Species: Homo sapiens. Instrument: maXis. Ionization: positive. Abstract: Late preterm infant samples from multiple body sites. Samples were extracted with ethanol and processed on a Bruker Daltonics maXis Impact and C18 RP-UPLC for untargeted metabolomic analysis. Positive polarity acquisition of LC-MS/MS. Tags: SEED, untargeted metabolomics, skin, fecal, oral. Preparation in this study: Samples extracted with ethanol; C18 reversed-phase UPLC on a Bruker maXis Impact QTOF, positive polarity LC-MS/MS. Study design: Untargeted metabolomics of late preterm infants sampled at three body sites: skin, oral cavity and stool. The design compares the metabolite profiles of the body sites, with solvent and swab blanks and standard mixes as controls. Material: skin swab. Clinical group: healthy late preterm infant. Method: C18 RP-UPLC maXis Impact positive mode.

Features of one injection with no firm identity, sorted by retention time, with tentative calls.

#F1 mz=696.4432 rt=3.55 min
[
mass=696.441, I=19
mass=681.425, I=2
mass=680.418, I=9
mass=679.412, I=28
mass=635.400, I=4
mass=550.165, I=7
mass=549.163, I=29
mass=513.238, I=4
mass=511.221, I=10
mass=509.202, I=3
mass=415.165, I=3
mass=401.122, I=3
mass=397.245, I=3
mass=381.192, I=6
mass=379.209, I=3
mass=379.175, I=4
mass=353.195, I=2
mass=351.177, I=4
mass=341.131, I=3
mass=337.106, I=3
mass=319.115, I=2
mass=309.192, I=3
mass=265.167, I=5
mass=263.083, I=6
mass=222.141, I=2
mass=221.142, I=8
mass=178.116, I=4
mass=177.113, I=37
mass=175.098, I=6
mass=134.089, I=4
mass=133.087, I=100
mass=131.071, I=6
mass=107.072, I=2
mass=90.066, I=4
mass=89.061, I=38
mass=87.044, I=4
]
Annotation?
[M+NH4]+ of C30H62O16, probably HO-PEG15-OH, OCCOCCOCCOCCOCCOCCOCCOCCOCCOCCOCCOCCOCCOCCOCCO. This scan alone may not settle the call.
Peak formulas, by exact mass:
87.044 = C4H7O2+
89.061 = C4H9O2+ from *CCOCCO
131.071 = C6H11O3+
133.087 = C6H13O3+ from *CCOCCOCCO
175.098 = C8H15O4+
177.113 = C8H17O4+ from *CCOCCOCCOCCO
263.083 = C21H11+
379.175 = C20H27O7+
381.192 = C20H29O7+
511.221 = C18H39O16+
679.412 = C30H63O16+ (NH3 lost)
696.441 = C30H66NO16+ (precursor)
Structure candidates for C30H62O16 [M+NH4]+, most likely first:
0.78 HO-PEG15-OH, OCCOCCOCCOCCOCCOCCOCCOCCOCCOCCOCCOCCOCCOCCOCCO
0.22 not listed

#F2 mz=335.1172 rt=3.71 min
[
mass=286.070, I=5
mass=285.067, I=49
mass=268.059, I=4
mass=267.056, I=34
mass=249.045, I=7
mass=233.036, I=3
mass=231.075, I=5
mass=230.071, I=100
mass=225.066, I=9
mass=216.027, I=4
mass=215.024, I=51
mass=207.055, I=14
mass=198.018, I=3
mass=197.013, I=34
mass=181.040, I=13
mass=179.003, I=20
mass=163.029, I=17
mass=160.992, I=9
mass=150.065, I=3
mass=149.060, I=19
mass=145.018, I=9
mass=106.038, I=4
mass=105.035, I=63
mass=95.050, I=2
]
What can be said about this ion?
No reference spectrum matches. Candidate ion formulas, none certain: C15H19N4O3S+ (score 0.32, explains 95%). Losses from the precursor: C5H8 to 267.056.

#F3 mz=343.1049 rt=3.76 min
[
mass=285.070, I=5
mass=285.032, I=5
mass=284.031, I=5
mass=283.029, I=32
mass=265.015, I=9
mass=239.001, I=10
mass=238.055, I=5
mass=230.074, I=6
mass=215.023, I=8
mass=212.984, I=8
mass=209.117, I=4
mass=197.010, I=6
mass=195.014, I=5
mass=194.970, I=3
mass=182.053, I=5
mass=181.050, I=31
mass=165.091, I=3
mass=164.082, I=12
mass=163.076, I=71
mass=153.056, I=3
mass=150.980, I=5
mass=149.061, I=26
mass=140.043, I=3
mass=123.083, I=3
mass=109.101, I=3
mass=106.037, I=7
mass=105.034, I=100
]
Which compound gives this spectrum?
[M+H-H2O]+ of C15H20O10; a weak lead is COc1cc(C(=O)OCC2OC(O)C(O)C(O)C2O)cc(OC)c1O or something close to it. This scan alone may not settle the call.
Peak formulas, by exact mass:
105.034 = C7H5O+
149.061 = C9H9O2+
163.076 = C10H11O2+
181.050 = C9H9O4+
195.014 = C5H7O8+
197.010 = C8H5O6+
209.117 = C12H17O3+
Structure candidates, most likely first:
0.50 COc1cc(C(=O)OCC2OC(O)C(O)C(O)C2O)cc(OC)c1O as [M+H-H2O]+
0.08 Benzoic acid + 1O, 2MeO, O-Hex, COc1cc(C(=O)OC2OC(CO)C(O)C(O)C2O)cc(OC)c1O as [M+H-H2O]+
0.03 COc1cc2cc(OC)c1OC1OC(COC2=O)C(O)C(O)C1O as [M+H]+
0.39 not listed
